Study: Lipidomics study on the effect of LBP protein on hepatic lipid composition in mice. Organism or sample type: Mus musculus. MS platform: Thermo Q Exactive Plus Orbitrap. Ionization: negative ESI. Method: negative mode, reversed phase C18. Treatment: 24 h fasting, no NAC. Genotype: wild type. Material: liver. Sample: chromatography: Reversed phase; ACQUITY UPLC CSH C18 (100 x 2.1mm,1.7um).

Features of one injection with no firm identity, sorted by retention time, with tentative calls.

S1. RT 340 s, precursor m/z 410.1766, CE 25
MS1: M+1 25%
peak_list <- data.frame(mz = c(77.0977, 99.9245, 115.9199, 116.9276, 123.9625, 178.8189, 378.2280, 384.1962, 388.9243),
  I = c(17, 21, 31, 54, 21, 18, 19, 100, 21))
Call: Probably not a sample metabolite as such: iron adduct ion, FeC17H37NO4Cl-.

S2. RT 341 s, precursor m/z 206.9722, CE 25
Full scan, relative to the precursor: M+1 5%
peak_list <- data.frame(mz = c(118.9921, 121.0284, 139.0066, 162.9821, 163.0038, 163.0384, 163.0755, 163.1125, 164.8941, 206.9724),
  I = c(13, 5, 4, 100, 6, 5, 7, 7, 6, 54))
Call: Reads as inorganic or metal-containing ion. A better scan would help confirm this.

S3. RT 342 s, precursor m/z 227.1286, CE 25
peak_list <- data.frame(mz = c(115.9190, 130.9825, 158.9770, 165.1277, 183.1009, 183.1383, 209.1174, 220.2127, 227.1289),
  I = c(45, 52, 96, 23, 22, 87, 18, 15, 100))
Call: Ion formula C12H19O4-; adduct and structure open. The spectrum may be mixed.

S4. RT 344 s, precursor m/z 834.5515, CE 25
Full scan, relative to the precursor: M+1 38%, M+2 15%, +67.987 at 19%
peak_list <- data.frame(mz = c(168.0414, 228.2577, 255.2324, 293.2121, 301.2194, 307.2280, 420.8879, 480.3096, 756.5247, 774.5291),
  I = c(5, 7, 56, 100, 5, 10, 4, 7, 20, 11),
  label = c(NA, NA, "C16H31O2-", "C18H29O3-", NA, "C19H31O3-", NA, "C23H47NO7P-", NA, "C41H77NO10P- (loss of C2H4O2)"))
Call: Likely the lipid PC 34:2;O2 (C42H80NO10P, [M+HCOO]-).

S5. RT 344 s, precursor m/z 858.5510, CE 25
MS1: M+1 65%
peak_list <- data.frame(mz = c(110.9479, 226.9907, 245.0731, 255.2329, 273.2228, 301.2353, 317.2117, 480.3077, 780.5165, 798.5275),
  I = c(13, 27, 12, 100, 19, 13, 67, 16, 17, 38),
  label = c(NA, NA, NA, "C16H31O2-", "C19H29O-", NA, "C20H29O3-", "C23H47NO7P-", "C43H75NO9P- (loss of C2H6O3)", "C43H77NO10P- (loss of C2H4O2)"))
Call: Likely the lipid PC 36:4;O2 (C44H80NO10P, [M+HCOO]-).

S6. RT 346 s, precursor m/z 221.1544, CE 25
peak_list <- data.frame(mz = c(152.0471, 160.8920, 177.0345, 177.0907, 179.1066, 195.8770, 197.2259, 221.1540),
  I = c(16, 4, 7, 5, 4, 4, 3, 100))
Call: Ion formula C14H21O2-; adduct and structure open. May be an in-source fragment. The spectrum may be mixed.

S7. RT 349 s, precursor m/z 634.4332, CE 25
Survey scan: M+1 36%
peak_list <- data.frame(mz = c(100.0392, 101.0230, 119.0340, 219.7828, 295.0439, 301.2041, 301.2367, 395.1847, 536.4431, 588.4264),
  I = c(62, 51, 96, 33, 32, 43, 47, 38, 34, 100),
  label = c(NA, NA, "C4H7O4-", NA, NA, "C19H27NO2-•", NA, NA, "C33H60O5-•", "C35H58NO6- (loss of CH2O2)"))
Call: Ion formula probably C36H60NO8-.

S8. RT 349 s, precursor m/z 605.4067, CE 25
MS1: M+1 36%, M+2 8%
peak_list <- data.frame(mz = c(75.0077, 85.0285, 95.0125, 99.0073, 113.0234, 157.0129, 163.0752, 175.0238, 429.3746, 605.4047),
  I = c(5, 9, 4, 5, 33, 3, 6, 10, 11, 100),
  label = c(NA, "C4H5O2-", NA, NA, "C5H5O3-", NA, NA, "C6H7O6-", "C29H49O2-", "precursor"))
Call: Ion formula C35H57O8-; adduct and structure open. A better scan would help confirm this.
